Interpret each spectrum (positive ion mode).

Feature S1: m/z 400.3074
271.1552 100 C14H23O5+ (*c1ccc(OCCOCCOCCOCCO)cc1)
89.0598 37
121.0653 37 C8H9O+
165.0916 25 C10H13O2+
71.0857 24 C5H11+ (*CC(C)(C)C)
133.0862 19
383.2787 12
271.1236 5
209.1177 4 C12H17O3+
Interpretation: [M+NH4]+ of C22H38O5, probably Triton X-45(n=4), CC(C)(C)CC(C)(C)c1ccc(OCCOCCOCCOCCO)cc1. Estimated probability 0.77. RT 1.3 min. Energy setting: 30.
Structure candidates for C22H38O5 [M+NH4]+, most likely first: Triton X-45(n=4), CC(C)(C)CC(C)(C)c1ccc(OCCOCCOCCOCCO)cc1 (77%); none of these (23%)

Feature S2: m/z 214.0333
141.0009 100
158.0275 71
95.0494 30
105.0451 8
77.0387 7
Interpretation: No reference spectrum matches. No formula scored well. The spectrum may be mixed. RT 1.4 min. Energy setting: 30.

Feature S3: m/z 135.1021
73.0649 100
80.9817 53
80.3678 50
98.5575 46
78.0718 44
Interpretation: Likely formula C6H14O3 ([M+H]+, ion C6H15O3+). Much of the strong signal is not assigned to this ion. RT 1.3 min. Energy setting: 30.

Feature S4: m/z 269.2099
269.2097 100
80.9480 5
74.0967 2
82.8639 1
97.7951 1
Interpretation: The ion is C14H30NaO3+. Another ion of the same compound would help confirm this. RT 1.3 min. Energy setting: 30.

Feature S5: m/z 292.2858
89.0600 100
90.0631 26
85.1016 25 C6H13+
80.2118 25
75.3756 25
135.6872 25
220.4947 23
Interpretation: [M+NH4]+ of C16H34O3; a weak lead is 2-(2-dodecoxyethoxy)ethanol, CCCCCCCCCCCCOCCOCCO or something close to it. This scan alone may not settle the call. Estimated probability 0.62. RT 1.3 min. Energy setting: 30.
Structure candidates for C16H34O3 [M+NH4]+, most likely first: 2-(2-dodecoxyethoxy)ethanol, CCCCCCCCCCCCOCCOCCO (62%); none of these (38%)

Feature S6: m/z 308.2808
89.0600 100
151.0970 68 C6H15O4+
133.0865 33
291.2534 32 C16H35O4+ (loss of NH3)
85.1015 20 C6H13+
71.0859 13 C5H11+
129.0740 5
107.0712 4 C4H11O3+
Interpretation: [M+NH4]+ of C16H34O4; a weak lead is 2-[2-(2-decoxyethoxy)ethoxy]ethanol, CCCCCCCCCCOCCOCCOCCO or something close to it. Class: Organooxygen compounds. Estimated probability 0.56. RT 1.3 min. Energy setting: 30.
Structure candidates for C16H34O4 [M+NH4]+, most likely first: 2-[2-(2-decoxyethoxy)ethoxy]ethanol, CCCCCCCCCCOCCOCCOCCO (56%); 2-[2-[2-(8-methylnonoxy)ethoxy]ethoxy]ethanol, CC(C)CCCCCCCOCCOCCOCCO (11%); none of these (33%)

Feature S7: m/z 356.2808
227.1286 100 C12H19O4+
165.0917 42 C10H13O2+
121.0653 40 C8H9O+
71.0858 30 C5H11+
89.0600 20
90.9768 20
220.9349 17
133.0858 13
288.9229 6
Interpretation: Tentatively CC(C)(C)CC(C)(C)c1ccc(OCCOCCOCCO)cc1 (C20H34O4, [M+NH4]+). Estimated probability 0.61. RT 1.3 min. Energy setting: 30.
Structure candidates for C20H34O4 [M+NH4]+, most likely first: CC(C)(C)CC(C)(C)c1ccc(OCCOCCOCCO)cc1 (61%); CCCCCC(C)(C)c1ccc(OCCOCCOCCO)cc1 (6%); none of these (33%)

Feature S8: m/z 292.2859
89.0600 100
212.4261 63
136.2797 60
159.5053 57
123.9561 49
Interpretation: Ion formula probably C16H38NO3+. This scan alone may not settle the call. Much of the strong signal is not assigned to this ion. RT 1.2 min. Energy setting: 30.

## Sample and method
Species: Homo sapiens
Acquired on: Thermo Q Exactive Plus Orbitrap
Material: jejunum lumen supernatant
Method: CSH, positive mode
Time: time point 17
This injection: factor: Time point 17
Title: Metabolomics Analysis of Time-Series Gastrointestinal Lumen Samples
